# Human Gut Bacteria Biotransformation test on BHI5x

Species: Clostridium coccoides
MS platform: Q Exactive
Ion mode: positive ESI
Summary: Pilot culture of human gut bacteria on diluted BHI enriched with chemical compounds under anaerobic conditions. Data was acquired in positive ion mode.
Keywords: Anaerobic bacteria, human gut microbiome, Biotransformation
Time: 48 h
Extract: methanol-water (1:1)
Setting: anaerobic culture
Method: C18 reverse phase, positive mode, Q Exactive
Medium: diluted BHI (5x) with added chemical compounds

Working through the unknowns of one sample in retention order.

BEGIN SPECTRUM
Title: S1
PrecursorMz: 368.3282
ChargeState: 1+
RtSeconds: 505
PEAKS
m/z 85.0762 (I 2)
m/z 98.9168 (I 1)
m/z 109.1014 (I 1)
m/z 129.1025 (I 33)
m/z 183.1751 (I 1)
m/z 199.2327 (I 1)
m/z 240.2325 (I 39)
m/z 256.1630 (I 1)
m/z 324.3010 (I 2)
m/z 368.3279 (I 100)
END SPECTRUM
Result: Ranked ion formulas (unconfirmed): C21H42N3O2+ 0.84. The first would be C21H41N3O2 as [M+H]+. If C21H42N3O2+: peaks explained: 324.3010 C19H38N3O+, 240.2325 C15H30NO+, 129.1025 C6H13N2O+, 85.0762 C4H9N2+.

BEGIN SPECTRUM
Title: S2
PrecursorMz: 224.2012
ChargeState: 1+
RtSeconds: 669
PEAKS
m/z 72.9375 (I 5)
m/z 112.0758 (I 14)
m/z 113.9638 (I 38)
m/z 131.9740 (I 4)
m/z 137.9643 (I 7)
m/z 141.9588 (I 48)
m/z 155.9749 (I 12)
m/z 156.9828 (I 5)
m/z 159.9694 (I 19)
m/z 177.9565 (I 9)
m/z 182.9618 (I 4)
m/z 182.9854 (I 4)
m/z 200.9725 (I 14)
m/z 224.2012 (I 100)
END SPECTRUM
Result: Likely inorganic or metal-containing ion.

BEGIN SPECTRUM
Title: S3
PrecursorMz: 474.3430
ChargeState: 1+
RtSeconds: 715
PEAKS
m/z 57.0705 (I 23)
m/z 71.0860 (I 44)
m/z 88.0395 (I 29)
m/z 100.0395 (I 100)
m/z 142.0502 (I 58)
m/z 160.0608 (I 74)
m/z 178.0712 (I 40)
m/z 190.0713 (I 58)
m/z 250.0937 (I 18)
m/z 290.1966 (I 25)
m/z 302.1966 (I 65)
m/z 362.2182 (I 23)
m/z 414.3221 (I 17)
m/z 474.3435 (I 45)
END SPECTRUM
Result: C25H48NO7+; most likely C25H47NO7 as [M+H]+. No structure assigned.
Fragment ions: 474.3435 = precursor; 414.3221 = C23H44NO5+ (loss of C2H4O2); 362.2182 = C17H32NO7+; 302.1966 = C15H28NO5+; 290.1966 = C14H28NO5+; 190.0713 = C7H12NO5+; 178.0712 = C6H12NO5+; 160.0608 = C6H10NO4+; 142.0502 = C6H8NO3+; 100.0395 = C4H6NO2+; 88.0395 = C3H6NO2+; 71.0860 = C5H11+; 57.0705 = C4H9+

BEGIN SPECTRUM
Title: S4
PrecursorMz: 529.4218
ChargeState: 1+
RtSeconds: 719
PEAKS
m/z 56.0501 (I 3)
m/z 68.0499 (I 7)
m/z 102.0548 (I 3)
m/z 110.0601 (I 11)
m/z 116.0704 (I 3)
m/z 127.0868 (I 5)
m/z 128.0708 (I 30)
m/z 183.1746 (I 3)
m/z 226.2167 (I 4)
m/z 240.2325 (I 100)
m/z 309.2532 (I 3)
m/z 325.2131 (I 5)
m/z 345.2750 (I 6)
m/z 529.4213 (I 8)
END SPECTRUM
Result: Tentative composition C29H57N2O6+.
Fragment ions: 529.4213 = precursor; 345.2750 = C18H37N2O4+; 240.2325 = C15H30NO+; 226.2167 = C14H28NO+; 128.0708 = C6H10NO2+; 127.0868 = C6H11N2O+; 110.0601 = C6H8NO+; 68.0499 = C4H6N+

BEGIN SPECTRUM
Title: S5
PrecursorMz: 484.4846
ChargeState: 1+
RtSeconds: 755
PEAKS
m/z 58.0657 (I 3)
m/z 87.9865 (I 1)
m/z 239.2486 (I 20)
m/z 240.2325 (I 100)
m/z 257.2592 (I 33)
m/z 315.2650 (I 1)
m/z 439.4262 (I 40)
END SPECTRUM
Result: Ranked ion formulas (unconfirmed): C29H62N3O2+ 0.65. The first would be C29H61N3O2 as [M+H]+. If C29H62N3O2+: peaks explained: 439.4262 C27H55N2O2+, 257.2592 C15H33N2O+, 240.2325 C15H30NO+, 239.2486 C15H31N2+. Precursor loses C2H7N to 439.4262.
